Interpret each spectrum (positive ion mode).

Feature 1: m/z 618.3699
255.1336: 287 C12H19N2O4+
237.1234: 188 C12H17N2O3+
229.1554: 247 C11H21N2O3+
209.1286: 611 C11H17N2O2+
207.1129: 372 C11H15N2O2+
181.1336: 540 C10H17N2O+
179.1177: 248 C10H15N2O+
116.0706: 430 C5H10NO2+
86.0965: 348 C5H12N+
84.0809: 1000 C5H10N+
Interpretation: C28H52N5O10+; most likely C28H51N5O10 as [M+H]+. No structure assigned. RT 75 s.

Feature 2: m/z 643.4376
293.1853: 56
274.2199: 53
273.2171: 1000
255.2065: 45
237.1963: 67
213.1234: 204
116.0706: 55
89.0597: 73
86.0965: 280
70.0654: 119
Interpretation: By mass alone: 116.0706 C5H10NO2+, 89.0597 C4H9O2+, 86.0965 C5H12N+, 70.0654 C4H8N+. RT 147 s.

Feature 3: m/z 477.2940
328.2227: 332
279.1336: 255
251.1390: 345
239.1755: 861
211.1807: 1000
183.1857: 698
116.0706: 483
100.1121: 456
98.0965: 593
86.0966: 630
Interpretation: By mass alone: 116.0706 C5H10NO2+, 100.1121 C6H14N+, 98.0965 C6H12N+, 86.0966 C5H12N+. Formula candidates: C26H41N2O6+ 0.14. RT 120 s.

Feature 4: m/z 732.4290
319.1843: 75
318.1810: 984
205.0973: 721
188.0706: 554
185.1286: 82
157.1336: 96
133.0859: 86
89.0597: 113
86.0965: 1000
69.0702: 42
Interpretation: By mass alone: 157.1336 C8H17N2O+, 89.0597 C4H9O2+, 86.0965 C5H12N+. RT 157 s.

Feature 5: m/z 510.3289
312.1913: 31
214.1268: 53
213.1235: 1000 C10H17N2O3+
199.1441: 152 C10H19N2O2+
197.1285: 38
171.1492: 136 C9H19N2O+
116.0706: 157 C5H10NO2+
86.0965: 43 C5H12N+
72.0810: 154 C4H10N+
70.0654: 367 C4H8N+
Interpretation: Tentatively CC(C)C(N)C(=O)NC(C(=O)NC(C(=O)N1CCCC1C(=O)N1CCCC1C(=O)O)C(C)C)C(C)C or a related isomer (C25H43N5O6, [M+H]+). RT 133 s.
Candidates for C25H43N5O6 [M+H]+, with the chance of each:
  CC(C)C(N)C(=O)NC(C(=O)NC(C(=O)N1CCCC1C(=O)N1CCCC1C(=O)O)C(C)C)C(C)C (66%)
  something else (34%)

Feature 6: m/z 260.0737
260.0738: 1000 precursor
218.1339: 39
130.0863: 35 C6H12NO2+
129.1022: 156
116.0706: 74 C5H10NO2+
86.0965: 76 C5H12N+
85.0285: 36 C4H5O2+
84.0809: 166 C5H10N+
70.0654: 99 C4H8N+
69.0338: 32 C4H5O+
Interpretation: C8H15NNaO7+; most likely C8H15NO7 as [M+Na]+. No structure assigned. This scan alone may not settle the call. RT 84 s.
Candidates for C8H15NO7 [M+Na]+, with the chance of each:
  CC(NC(=O)C(O)C(O)C(O)CO)C(=O)O (in silico) (12%)
  something else (88%)

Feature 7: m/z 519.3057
255.1338: 450 C12H19N2O4+
242.1501: 302 C11H20N3O3+
209.1285: 312 C11H17N2O2+
207.1130: 651 C11H15N2O2+
195.1493: 772 C11H19N2O+
129.1022: 446 C6H13N2O+
128.1070: 472 C7H14NO+
116.0707: 1000 C5H10NO2+
86.0965: 860 C5H12N+
84.0809: 646 C5H10N+
Interpretation: C23H43N4O9+; most likely C23H42N4O9 as [M+H]+. No structure assigned. RT 122 s.

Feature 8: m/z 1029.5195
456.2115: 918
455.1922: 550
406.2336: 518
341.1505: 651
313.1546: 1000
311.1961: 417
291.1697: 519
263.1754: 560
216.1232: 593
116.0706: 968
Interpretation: By mass alone: 116.0706 C5H10NO2+. RT 70 s.

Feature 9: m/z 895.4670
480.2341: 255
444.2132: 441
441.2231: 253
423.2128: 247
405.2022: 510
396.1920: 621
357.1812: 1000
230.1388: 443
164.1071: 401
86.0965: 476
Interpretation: By mass alone: 164.1071 C10H14NO+, 86.0965 C5H12N+. RT 155 s.

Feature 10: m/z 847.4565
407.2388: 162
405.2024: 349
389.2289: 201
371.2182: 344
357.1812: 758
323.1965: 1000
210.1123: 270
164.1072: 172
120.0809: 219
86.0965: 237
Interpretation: By mass alone: 164.1072 C10H14NO+, 120.0809 C8H10N+, 86.0965 C5H12N+. RT 137 s.

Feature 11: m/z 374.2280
227.1755: 156 C12H23N2O2+
215.1392: 383 C10H19N2O3+
197.1284: 247 C10H17N2O2+
132.1019: 377 C6H14NO2+
129.0658: 127 C5H9N2O2+
128.1070: 272 C7H14NO+
116.0706: 168 C5H10NO2+
89.0598: 179 C4H9O2+
87.0441: 277 C4H7O2+
86.0965: 1000 C5H12N+
Interpretation: C17H32N3O6+; most likely C17H31N3O6 as [M+H]+. No structure assigned. RT 136 s.
Candidates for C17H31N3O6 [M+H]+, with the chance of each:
  Ile-Glu-Ile, CCC(C)C(N)C(=O)NC(CCC(=O)O)C(=O)NC(C(=O)O)C(C)CC (14%)
  Leu-Glu-Ile, CCC(C)C(NC(=O)C(CCC(=O)O)NC(=O)C(N)CC(C)C)C(=O)O (7%)
  Ile-Glu-Leu, CCC(C)C(N)C(=O)NC(CCC(=O)O)C(=O)NC(CC(C)C)C(=O)O (7%)
  Leu-Glu-Leu, CC(C)CC(N)C(=O)NC(CCC(=O)O)C(=O)NC(CC(C)C)C(=O)O (6%)
  something else (66%)

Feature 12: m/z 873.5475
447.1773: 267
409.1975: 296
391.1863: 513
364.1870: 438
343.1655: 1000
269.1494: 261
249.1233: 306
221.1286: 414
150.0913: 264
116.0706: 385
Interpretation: By mass alone: 150.0913 C9H12NO+, 116.0706 C5H10NO2+. RT 64 s.

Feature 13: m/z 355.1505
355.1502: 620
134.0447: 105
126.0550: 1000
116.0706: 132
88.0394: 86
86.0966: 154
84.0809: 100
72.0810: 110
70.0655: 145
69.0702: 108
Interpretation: By mass alone: 126.0550 C6H8NO2+, 116.0706 C5H10NO2+, 88.0394 C3H6NO2+, 86.0966 C5H12N+, 84.0809 C5H10N+, 72.0810 C4H10N+, 70.0655 C4H8N+, 69.0702 C5H9+. Formula candidates: C16H23N2O7+ 0.23. RT 118 s.

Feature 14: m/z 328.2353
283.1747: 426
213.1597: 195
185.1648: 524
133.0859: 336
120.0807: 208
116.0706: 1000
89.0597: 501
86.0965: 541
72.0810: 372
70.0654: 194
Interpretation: By mass alone: 120.0807 C8H10N+, 116.0706 C5H10NO2+, 89.0597 C4H9O2+, 86.0965 C5H12N+, 72.0810 C4H10N+, 70.0654 C4H8N+. RT 82 s.

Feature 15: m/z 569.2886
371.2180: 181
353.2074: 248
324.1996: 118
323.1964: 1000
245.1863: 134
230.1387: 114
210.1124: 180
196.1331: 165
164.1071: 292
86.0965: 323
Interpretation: By mass alone: 164.1071 C10H14NO+, 86.0965 C5H12N+. Formula candidates: C28H45N2O8S+ 0.17. RT 101 s.

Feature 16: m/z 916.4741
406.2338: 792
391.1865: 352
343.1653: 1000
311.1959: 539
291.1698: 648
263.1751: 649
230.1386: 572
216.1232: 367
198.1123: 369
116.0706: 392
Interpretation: By mass alone: 116.0706 C5H10NO2+. RT 69 s.

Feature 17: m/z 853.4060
427.2078: 194
409.1971: 298
391.1862: 485 C20H27N2O6+
373.1752: 165 C20H25N2O5+
343.1655: 1000 C19H23N2O4+
265.1546: 158 C14H21N2O3+
244.0969: 169 C14H14NO3+
216.1232: 179 C10H18NO4+
150.0915: 254 C9H12NO+
72.0820: 221
Interpretation: Ion formula probably C40H61N4O16+. Another ion of the same compound would help confirm this. RT 63 s.

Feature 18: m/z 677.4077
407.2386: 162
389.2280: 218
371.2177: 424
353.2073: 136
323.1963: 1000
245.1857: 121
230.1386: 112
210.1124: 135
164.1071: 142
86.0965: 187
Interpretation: By mass alone: 164.1071 C10H14NO+, 86.0965 C5H12N+. RT 79 s.

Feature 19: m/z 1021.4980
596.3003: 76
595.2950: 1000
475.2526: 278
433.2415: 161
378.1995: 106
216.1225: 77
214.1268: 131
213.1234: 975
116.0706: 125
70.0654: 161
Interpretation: By mass alone: 116.0706 C5H10NO2+, 70.0654 C4H8N+. RT 61 s.

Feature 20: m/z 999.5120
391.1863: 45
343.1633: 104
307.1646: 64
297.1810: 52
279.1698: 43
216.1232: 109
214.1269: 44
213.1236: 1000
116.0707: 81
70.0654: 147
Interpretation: By mass alone: 116.0707 C5H10NO2+, 70.0654 C4H8N+. RT 60 s.

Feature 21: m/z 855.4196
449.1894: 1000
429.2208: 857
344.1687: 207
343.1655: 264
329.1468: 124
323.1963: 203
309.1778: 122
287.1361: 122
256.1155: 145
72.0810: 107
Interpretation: By mass alone: 72.0810 C4H10N+. RT 60 s.

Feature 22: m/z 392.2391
355.1865: 88
309.1802: 121 C16H25N2O4+ (CH9NO3 lost)
307.1643: 118 C16H23N2O4+ (CH11NO3 lost)
243.1701: 579 C12H23N2O3+
230.1386: 103 C11H20NO4+
150.0913: 176 C9H12NO+
116.0705: 90 C5H10NO2+
114.0549: 82 C5H8NO2+
86.0965: 230 C5H12N+
72.0810: 1000 C4H10N+
Interpretation: Ion formula probably C17H34N3O7+. Another ion of the same compound would help confirm this. RT 70 s.

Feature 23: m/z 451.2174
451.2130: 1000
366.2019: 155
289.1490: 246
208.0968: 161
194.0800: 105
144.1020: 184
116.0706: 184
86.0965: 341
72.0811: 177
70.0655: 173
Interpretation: By mass alone: 144.1020 C7H14NO2+, 116.0706 C5H10NO2+, 86.0965 C5H12N+, 72.0811 C4H10N+, 70.0655 C4H8N+. RT 113 s.

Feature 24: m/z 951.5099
406.2336: 1000 C21H32N3O5+
378.2026: 813 C19H28N3O5+
311.1950: 682
291.1699: 923 C16H23N2O3+
283.1653: 442
263.1750: 912 C15H23N2O2+
263.1387: 702 C14H19N2O3+
235.1441: 816 C13H19N2O2+
230.1388: 721 C11H20NO4+
116.0706: 851 C5H10NO2+
Interpretation: Ion formula probably C42H75N6O18+. Another ion of the same compound would help confirm this. RT 70 s.

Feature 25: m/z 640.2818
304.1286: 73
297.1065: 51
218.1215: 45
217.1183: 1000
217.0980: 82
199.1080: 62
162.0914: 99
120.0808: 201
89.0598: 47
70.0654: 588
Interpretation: By mass alone: 120.0808 C8H10N+, 70.0654 C4H8N+. RT 149 s.

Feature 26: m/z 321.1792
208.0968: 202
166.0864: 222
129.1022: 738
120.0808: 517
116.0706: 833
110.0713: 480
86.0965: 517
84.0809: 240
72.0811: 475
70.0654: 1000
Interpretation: By mass alone: 129.1022 C6H13N2O+, 120.0808 C8H10N+, 116.0706 C5H10NO2+, 86.0965 C5H12N+, 84.0809 C5H10N+, 72.0811 C4H10N+, 70.0654 C4H8N+. Formula candidates: C17H25N2O4+ 0.41. RT 144 s.

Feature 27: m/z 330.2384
213.1598: 274 C11H21N2O2+
185.1649: 697 C10H21N2O+
136.0758: 164 C8H10NO+
133.0860: 154
116.0706: 156 C5H10NO2+
90.0631: 132
89.0598: 395
86.0965: 1000 C5H12N+
72.0811: 583 C4H10N+
70.0655: 193 C4H8N+
Interpretation: C16H32N3O4+; most likely C16H31N3O4 as [M+H]+. No structure assigned. RT 127 s.
Candidates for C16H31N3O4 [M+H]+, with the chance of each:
  Leu-Val-Val, CC(C)CC(N)C(=O)NC(C(=O)NC(C(=O)O)C(C)C)C(C)C (11%)
  Ile-Val-Val, CCC(C)C(N)C(=O)NC(C(=O)NC(C(=O)O)C(C)C)C(C)C (5%)
  Val-Ile-Val, CCC(C)C(NC(=O)C(N)C(C)C)C(=O)NC(C(=O)O)C(C)C (5%)
  Val-Leu-Val, CC(C)CC(NC(=O)C(N)C(C)C)C(=O)NC(C(=O)O)C(C)C (3%)
  something else (76%)

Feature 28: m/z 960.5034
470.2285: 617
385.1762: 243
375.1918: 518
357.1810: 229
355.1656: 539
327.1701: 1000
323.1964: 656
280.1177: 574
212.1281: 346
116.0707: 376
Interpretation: By mass alone: 116.0707 C5H10NO2+. RT 124 s.

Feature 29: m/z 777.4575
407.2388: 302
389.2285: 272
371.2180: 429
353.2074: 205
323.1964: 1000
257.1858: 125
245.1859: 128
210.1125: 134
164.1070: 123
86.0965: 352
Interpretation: By mass alone: 164.1070 C10H14NO+, 86.0965 C5H12N+. RT 145 s.

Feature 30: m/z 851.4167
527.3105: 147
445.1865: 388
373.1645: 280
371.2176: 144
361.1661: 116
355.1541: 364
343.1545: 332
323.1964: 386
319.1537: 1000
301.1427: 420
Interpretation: Ion formula probably C36H60N8NaO14+. Another ion of the same compound would help confirm this. RT 80 s.

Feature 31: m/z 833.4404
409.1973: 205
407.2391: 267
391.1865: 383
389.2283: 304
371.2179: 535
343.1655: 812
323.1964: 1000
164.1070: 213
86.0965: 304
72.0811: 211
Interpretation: By mass alone: 164.1070 C10H14NO+, 86.0965 C5H12N+, 72.0811 C4H10N+. RT 59 s.

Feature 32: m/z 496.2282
442.1979: 877 C23H28N3O6+ (3 H2O lost)
424.1873: 383 C23H26N3O5+ (H8O4 lost)
412.1873: 1000 C22H26N3O5+ (CH8O4 lost)
299.1028: 417
230.1389: 960 C11H20NO4+
221.0924: 620 C11H13N2O3+
194.1176: 417 C11H16NO2+
175.0867: 590 C10H11N2O+
164.1071: 567 C10H14NO+
86.0966: 853 C5H12N+
Interpretation: C23H34N3O9+; most likely C23H33N3O9 as [M+H]+. No structure assigned. RT 117 s.
Candidates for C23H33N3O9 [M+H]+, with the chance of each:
  CC(C)CC(NCC(=O)C(O)C(O)C(O)CO)C(=O)NC(Cc1c[nH]c2ccc(O)cc12)C(=O)O (in silico) (8%)
  CCC(C)C(NCC(=O)C(O)C(O)C(O)CO)C(=O)NC(Cc1c[nH]c2ccc(O)cc12)C(=O)O (in silico) (7%)
  something else (85%)

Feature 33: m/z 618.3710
255.1347: 225 C12H19N2O4+
237.1234: 219 C12H17N2O3+
229.1550: 274 C11H21N2O3+
209.1286: 644 C11H17N2O2+
207.1130: 410 C11H15N2O2+
181.1337: 537 C10H17N2O+
179.1178: 248 C10H15N2O+
116.0707: 468 C5H10NO2+
86.0966: 399 C5H12N+
84.0809: 1000 C5H10N+
Interpretation: C28H52N5O10+; most likely C28H51N5O10 as [M+H]+. No structure assigned. RT 107 s.

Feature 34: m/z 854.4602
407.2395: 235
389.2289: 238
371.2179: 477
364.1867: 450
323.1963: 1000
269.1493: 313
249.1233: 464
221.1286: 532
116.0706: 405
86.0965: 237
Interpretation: By mass alone: 116.0706 C5H10NO2+, 86.0965 C5H12N+. RT 80 s.

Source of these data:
Organism: Homo sapiens
Acquired on: Q Exactive
Study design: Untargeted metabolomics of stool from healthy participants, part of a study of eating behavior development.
Sample: clinical group: healthy; material: stool; extract: ethanol-water (9:1); method: C18 RP-UHPLC, Q Exactive, positive mode
Title: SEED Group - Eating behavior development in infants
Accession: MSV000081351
